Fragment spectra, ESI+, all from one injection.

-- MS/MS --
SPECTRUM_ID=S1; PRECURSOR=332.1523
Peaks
99.1209|115
105.0319|87 [C7H5O+]
111.0930|94
149.0339|61
149.0616|999 [C9H9O2+]
150.0515|56
150.0629|69
151.0656|56
163.0773|77 [C10H11O2+]
291.1572|86
293.1218|65
295.2003|76
297.1828|63
315.0367|66
Assignment: Ion formula probably C18H22NO5+. This scan alone may not settle the call. (p = 0.84). Elutes at 422 s.
Chance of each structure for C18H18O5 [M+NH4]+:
  Diethylene glycol dibenzoate, O=C(OCCOCCOC(=O)c1ccccc1)c1ccccc1: 0.29
  something else: 0.71

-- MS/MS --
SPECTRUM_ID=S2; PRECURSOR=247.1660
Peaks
124.0886|999 [C6H10N3+]
205.1400|77
206.1340|235
232.9976|50
Assignment: Ion formula probably C12H19N6+. This scan alone may not settle the call. (p = 0.86). Elutes at 427 s.

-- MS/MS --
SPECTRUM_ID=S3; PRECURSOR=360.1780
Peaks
105.0043|94
105.0362|169
163.0424|96
163.0768|999 [C10H11O2+]
164.0799|109
337.1587|84
337.2004|101
358.3163|97
Assignment: [M+NH4]+ of C20H22O5; a weak lead is Di(propylene glycol) dibenzoate, CC(COCC(C)OC(=O)c1ccccc1)OC(=O)c1ccccc1 or something close to it. Class: Benzene and substituted derivatives. This scan alone may not settle the call. (p = 0.63). Elutes at 426 s.
Chance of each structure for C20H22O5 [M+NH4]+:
  Di(propylene glycol) dibenzoate, CC(COCC(C)OC(=O)c1ccccc1)OC(=O)c1ccccc1: 0.42
  2-(2-benzoyloxypropoxy)propyl benzoate, CC(COC(=O)c1ccccc1)OCC(C)OC(=O)c1ccccc1: 0.14
  2-(1-benzoyloxypropan-2-yloxy)propyl benzoate, CC(COC(=O)c1ccccc1)OC(C)COC(=O)c1ccccc1: 0.09
  3-(3-benzoyloxypropoxy)propyl benzoate, O=C(OCCCOCCCOC(=O)c1ccccc1)c1ccccc1: 0.07
  something else: 0.28

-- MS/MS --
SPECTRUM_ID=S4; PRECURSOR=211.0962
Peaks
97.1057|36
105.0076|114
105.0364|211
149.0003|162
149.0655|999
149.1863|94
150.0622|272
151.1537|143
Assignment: Composition C11H15O4+; not identified further. This scan alone may not settle the call. Some main peaks are unassigned, so the spectrum may be mixed. Elutes at 424 s.

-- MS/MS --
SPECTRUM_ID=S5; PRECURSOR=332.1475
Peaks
149.0590|999 [C9H9O2+]
150.0542|65 [C8H8NO2+]
151.0721|110
151.0962|114 [C6H15O4+]
250.1271|104
313.2650|59
330.2471|71
Assignment: Ion formula probably C18H22NO5+. (p = 0.69). Elutes at 453 s.

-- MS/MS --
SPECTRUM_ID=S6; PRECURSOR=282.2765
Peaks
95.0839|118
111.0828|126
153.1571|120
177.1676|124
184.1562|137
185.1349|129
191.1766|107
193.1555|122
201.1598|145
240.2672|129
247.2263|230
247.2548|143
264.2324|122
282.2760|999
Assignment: Composition C18H36NO+; not identified further. This scan alone may not settle the call. Elutes at 437 s.

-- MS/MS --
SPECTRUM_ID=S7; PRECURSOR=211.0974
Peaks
105.0190|158 [C3H5O4+]
149.0601|999 [C9H9O2+ from *CCOC(=O)c1ccccc1]
150.0180|181
211.0942|61 [precursor]
Assignment: [M+H]+ of C11H14O4, probably 2-(2-Hydroxyethoxy)ethyl benzoate, O=C(OCCOCCO)c1ccccc1. Class: Benzene and substituted derivatives. This scan alone may not settle the call. (p = 0.75). Elutes at 453 s.
Chance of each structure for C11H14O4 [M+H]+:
  2-(2-Hydroxyethoxy)ethyl benzoate, O=C(OCCOCCO)c1ccccc1: 0.75
  something else: 0.25

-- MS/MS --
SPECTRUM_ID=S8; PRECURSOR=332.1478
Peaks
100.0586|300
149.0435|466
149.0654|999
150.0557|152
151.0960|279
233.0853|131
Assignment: Composition C18H22NO5+; not identified further. This scan alone may not settle the call. Some main peaks are unassigned, so the spectrum may be mixed. Elutes at 424 s.

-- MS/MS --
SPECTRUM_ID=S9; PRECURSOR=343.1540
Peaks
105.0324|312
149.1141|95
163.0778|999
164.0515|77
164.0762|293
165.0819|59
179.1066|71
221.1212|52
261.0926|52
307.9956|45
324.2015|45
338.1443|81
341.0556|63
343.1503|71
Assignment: Composition C20H23O5+; not identified further. This scan alone may not settle the call. Some main peaks are unassigned, so the spectrum may be mixed. Elutes at 428 s.

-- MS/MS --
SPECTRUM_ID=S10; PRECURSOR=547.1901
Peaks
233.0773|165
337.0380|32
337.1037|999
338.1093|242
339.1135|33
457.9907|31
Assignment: Formula candidates: C26H31N2O11+, score 0.11. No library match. Elutes at 454 s.

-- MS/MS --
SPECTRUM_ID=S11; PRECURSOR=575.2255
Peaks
225.0972|69 [C8H17O7+]
233.0768|172 [C11H14NaO4+]
261.1131|268 [C15H17O4+]
262.1064|92
263.0928|102 [C14H15O5+]
293.0059|67
337.0996|843
338.0929|210
344.1355|76
365.1369|999
366.0937|82
366.1461|317
367.1050|89 [C17H19O9+]
417.7625|90
Assignment: C31H36NaO9+; most likely C31H36O9 as [M+Na]+. No structure assigned. (p = 0.75). Elutes at 430 s.

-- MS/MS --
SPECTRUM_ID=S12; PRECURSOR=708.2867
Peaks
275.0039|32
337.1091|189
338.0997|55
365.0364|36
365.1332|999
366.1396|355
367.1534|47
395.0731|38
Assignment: Formula candidates: C34H46NO15+, score 0.12. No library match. Elutes at 447 s.

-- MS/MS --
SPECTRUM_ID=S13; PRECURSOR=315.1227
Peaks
105.0339|125 [C7H5O+]
127.0435|59
149.0603|999 [C9H9O2+]
150.0571|158
151.0722|52
Assignment: C18H19O5+; most likely C18H18O5 as [M+H]+. No structure assigned. This scan alone may not settle the call. (p = 0.76). Elutes at 450 s.
Chance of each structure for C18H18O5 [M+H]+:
  Diethylene glycol dibenzoate, O=C(OCCOCCOC(=O)c1ccccc1)c1ccccc1: 0.15
  something else: 0.85

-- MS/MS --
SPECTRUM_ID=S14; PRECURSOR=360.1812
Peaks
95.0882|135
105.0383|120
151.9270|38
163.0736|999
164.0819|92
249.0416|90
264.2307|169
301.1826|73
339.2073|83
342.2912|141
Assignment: Ion formula probably C20H26NO5+. Some main peaks are unassigned, so the spectrum may be mixed. Elutes at 448 s.

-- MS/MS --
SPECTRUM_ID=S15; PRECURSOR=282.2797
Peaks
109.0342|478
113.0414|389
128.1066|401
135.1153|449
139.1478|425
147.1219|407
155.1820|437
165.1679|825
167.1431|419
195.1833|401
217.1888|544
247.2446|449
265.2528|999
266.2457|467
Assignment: Losses from the precursor: NH3 to 265.2528, H2O + NH3 to 247.2446. By mass alone: 139.1478 C10H19+. Formula: undetermined. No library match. Elutes at 436 s.

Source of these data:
Mass spectrometer: maXis
Run type: blank
Method: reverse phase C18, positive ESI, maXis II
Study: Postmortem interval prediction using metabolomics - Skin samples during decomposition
